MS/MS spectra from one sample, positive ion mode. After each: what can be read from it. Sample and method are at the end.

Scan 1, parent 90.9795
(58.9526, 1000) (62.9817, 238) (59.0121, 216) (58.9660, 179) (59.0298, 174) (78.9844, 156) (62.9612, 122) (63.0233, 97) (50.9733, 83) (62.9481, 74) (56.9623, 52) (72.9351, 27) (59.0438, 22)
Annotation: Reads as inorganic or metal-containing ion. (p = 0.80). Observed at 432 s.

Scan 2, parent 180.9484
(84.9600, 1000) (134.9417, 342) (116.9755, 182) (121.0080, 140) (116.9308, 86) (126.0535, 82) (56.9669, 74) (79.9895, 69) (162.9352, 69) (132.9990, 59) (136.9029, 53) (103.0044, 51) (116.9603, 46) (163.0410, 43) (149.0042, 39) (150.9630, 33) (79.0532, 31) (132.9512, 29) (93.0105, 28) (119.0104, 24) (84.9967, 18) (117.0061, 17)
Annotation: Reads as inorganic or metal-containing ion. (p = 0.80). Observed at 433 s.

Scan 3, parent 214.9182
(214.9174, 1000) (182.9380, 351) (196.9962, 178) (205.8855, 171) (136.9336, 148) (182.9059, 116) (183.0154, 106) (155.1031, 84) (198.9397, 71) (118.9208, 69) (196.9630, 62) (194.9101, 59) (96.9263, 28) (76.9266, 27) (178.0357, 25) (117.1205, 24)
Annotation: Reads as inorganic or metal-containing ion. A better scan would help confirm this. (p = 0.78). Observed at 433 s.

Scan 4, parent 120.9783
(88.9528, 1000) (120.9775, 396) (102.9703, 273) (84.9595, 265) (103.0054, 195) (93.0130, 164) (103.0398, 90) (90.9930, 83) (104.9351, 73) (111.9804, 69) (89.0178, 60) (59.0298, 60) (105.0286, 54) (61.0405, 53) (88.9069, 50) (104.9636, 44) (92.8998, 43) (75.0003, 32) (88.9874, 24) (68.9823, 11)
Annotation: Precursor loses CH4O to 88.9528. Observed at 435 s.

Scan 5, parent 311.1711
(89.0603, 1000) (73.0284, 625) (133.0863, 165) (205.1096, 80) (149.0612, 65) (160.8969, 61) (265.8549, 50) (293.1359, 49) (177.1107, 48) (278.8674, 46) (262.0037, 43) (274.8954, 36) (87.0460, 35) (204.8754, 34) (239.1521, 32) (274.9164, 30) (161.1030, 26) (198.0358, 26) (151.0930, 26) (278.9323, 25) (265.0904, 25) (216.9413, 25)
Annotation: Tentative composition C13H27O8+. This ion alone may not settle the call. (p = 0.67). Observed at 436 s.
Peak assignments: 73.0284: C3H5O2+; 89.0603: C4H9O2+; 133.0863: C6H13O3+

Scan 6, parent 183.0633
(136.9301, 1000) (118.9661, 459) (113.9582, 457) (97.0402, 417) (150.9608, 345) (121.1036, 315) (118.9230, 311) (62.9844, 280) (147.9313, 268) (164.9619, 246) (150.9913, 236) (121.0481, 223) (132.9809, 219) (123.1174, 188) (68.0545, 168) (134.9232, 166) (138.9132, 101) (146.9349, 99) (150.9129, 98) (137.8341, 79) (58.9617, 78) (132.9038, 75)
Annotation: Unknown. Observed at 439 s.

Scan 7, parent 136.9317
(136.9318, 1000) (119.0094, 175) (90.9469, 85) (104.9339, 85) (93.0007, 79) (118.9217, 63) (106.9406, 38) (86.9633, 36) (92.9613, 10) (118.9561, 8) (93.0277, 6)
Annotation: Reads as inorganic or metal-containing ion. (p = 0.80). Observed at 439 s.

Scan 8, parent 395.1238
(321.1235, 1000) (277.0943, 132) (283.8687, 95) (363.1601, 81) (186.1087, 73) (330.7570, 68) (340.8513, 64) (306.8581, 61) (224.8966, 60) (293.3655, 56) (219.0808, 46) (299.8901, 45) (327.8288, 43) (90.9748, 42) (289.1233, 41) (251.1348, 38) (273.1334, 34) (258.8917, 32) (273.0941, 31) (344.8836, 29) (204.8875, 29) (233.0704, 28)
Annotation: Precursor loses C2H2O3 to 321.1235. Tentative formulas, best first: C19H18F3N2O4+ (score 0.10, explains 48%). Observed at 440 s.

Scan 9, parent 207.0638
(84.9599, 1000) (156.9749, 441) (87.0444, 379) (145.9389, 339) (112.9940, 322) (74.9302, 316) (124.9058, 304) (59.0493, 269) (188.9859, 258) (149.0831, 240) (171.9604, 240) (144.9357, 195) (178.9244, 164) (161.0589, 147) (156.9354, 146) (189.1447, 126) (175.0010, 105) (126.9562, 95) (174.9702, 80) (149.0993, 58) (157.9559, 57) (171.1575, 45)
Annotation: Precursor loses CH2O2 to 161.0589. Observed at 443 s.

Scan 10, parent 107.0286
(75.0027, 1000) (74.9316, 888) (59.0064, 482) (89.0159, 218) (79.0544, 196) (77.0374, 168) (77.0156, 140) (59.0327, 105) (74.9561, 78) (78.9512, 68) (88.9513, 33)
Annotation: Precursor loses CH4O to 75.0027. Observed at 443 s.

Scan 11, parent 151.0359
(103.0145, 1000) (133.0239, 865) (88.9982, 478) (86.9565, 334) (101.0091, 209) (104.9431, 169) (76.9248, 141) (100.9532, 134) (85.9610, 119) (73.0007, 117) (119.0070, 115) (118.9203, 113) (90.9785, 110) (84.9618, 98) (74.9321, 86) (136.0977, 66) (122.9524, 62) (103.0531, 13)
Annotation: Precursor loses H2O to 133.0239. Observed at 443 s.

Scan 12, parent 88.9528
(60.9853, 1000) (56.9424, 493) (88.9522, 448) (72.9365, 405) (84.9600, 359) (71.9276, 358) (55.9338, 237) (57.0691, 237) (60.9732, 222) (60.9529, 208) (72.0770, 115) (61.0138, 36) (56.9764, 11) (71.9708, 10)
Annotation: Reads as inorganic or metal-containing ion. (p = 0.80). Observed at 445 s.

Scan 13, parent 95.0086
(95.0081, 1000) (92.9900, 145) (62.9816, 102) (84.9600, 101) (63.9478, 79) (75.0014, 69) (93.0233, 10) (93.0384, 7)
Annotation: Precursor loses HF to 75.0014, CH4O to 62.9816. Observed at 445 s.

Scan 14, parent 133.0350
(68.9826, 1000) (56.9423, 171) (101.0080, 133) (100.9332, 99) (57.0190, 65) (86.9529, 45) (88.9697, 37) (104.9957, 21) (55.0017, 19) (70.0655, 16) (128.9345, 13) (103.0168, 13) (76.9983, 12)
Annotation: Probably not a sample metabolite as such: magnesium adduct ion, MgC3H9O4+. (p = 0.74). Observed at 447 s.

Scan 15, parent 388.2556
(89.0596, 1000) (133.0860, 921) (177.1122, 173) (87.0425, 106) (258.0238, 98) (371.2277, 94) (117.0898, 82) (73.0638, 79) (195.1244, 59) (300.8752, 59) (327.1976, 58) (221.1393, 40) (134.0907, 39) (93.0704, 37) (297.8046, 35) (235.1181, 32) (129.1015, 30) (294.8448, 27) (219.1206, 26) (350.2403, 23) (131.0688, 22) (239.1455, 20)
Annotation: Likely Octaethylene glycol, OCCOCCOCCOCCOCCOCCOCCOCCO (C16H34O9, [M+NH4]+). (p = 0.86). Observed at 451 s.
Peak assignments: 73.0638: C4H9O+; 89.0596: C4H9O2+; 133.0860: C6H13O3+; 177.1122: C8H17O4+; 195.1244: C8H19O5+; 371.2277: C16H35O9+
Possible structures for C16H34O9 [M+NH4]+ (probability): Octaethylene glycol, OCCOCCOCCOCCOCCOCCOCCOCCO, p=86%; not listed, p=14%

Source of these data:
Source: Mus musculus
Instrument: 6545 Q-TOF LC/MS
Treatment: no ARDS, untreated
Health: healthy
Material: bronchoalveolar lavage fluid
Latitude and longitude as deposited: 40.00 N, 83.02 W
Extract: chloroform-methanol-water (1:3:1)
Study: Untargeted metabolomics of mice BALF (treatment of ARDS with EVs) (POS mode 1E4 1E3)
